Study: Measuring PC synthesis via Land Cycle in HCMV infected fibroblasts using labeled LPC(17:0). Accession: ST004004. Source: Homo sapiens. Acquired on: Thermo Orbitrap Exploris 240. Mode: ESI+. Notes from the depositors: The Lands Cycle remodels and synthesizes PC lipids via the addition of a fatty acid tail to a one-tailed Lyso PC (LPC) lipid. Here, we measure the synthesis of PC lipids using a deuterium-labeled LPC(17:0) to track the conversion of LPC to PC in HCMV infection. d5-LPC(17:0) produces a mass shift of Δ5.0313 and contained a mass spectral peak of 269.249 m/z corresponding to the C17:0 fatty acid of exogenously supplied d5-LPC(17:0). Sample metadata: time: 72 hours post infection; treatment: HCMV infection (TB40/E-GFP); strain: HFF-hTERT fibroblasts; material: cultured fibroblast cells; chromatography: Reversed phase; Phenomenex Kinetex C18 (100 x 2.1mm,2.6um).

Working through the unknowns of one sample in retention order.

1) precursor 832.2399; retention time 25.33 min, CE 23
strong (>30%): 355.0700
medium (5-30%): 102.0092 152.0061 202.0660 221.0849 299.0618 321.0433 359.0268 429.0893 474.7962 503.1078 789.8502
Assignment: Likely siloxane background ion. A better scan would help confirm this. Confidence 0.93.

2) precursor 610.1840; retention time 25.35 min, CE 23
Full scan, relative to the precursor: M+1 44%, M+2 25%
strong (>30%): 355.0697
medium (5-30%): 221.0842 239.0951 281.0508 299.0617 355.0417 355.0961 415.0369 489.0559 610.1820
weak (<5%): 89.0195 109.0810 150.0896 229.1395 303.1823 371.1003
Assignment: Likely siloxane background ion. Confidence 0.95.

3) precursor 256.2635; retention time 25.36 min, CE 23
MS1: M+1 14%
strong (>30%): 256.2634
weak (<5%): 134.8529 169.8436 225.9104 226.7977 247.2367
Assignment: Ion formula probably C16H34NO+.

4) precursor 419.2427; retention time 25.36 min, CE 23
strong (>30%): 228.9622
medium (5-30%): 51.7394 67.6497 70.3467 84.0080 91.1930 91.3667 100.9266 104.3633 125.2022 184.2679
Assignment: Ion formula probably C24H35O6+. This ion alone may not settle the call. Some main peaks are unassigned, so the spectrum may be mixed. The spectrum may be mixed.

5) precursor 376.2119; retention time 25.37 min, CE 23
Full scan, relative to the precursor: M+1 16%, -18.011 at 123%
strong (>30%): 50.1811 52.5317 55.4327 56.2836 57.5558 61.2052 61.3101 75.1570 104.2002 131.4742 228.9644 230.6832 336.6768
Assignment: Ion formula probably C21H30NO5+. A better scan would help confirm this. Some main peaks are unassigned, so the spectrum may be mixed.

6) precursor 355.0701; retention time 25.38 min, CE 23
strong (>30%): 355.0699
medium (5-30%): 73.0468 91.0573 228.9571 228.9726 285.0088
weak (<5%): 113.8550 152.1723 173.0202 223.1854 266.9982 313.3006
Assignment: Likely siloxane background ion. Confidence 0.95.

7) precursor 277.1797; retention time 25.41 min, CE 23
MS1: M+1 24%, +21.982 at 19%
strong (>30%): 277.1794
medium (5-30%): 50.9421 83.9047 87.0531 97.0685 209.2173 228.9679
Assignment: Ion formula probably C17H25O3+. A better scan would help confirm this.

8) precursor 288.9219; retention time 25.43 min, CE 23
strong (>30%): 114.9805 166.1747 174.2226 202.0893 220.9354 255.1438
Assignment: Likely inorganic or metal-containing ion. A better scan would help confirm this. Confidence 0.78.

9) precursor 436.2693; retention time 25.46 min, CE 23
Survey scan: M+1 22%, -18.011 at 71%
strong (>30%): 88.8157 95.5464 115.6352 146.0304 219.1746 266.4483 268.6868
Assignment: Ion formula probably C24H38NO6+. This ion alone may not settle the call. Some main peaks are unassigned, so the spectrum may be mixed.

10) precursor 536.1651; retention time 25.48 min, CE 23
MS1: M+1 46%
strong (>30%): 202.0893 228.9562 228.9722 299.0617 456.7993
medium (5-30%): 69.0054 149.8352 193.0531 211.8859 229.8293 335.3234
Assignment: Likely siloxane background ion. A better scan would help confirm this. Confidence 0.93.

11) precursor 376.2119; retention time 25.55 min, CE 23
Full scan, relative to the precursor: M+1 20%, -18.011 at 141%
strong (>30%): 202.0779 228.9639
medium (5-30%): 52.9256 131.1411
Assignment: Ion formula probably C21H30NO5+. A better scan would help confirm this. Confidence 0.73.
Peak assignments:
  m/z 202.0779 C16H10+•
Candidates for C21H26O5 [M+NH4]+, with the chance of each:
  prednisone, CC12C=CC(=O)C=C1CCC1C2C(=O)CC2(C)C1CCC2(O)C(=O)CO: 0.30
  other: 0.70

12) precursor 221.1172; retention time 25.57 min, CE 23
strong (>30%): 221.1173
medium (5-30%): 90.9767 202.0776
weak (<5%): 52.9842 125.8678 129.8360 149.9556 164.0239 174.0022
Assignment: Ion formula probably C13H17O3+. Possibly formed in the source.

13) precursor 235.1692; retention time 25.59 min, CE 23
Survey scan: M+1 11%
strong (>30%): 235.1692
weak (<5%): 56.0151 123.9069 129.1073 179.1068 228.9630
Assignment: Ion formula probably C15H23O2+.

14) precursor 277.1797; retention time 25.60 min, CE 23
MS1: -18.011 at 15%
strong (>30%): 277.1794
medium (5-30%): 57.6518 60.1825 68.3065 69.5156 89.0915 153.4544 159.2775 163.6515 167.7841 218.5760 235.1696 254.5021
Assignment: Ion formula probably C17H25O3+. A better scan would help confirm this.

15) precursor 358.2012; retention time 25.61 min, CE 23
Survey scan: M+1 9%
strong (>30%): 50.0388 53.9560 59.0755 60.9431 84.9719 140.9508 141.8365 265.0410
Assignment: Ion formula probably C21H28NO4+. A better scan would help confirm this. Some main peaks are unassigned, so the spectrum may be mixed.
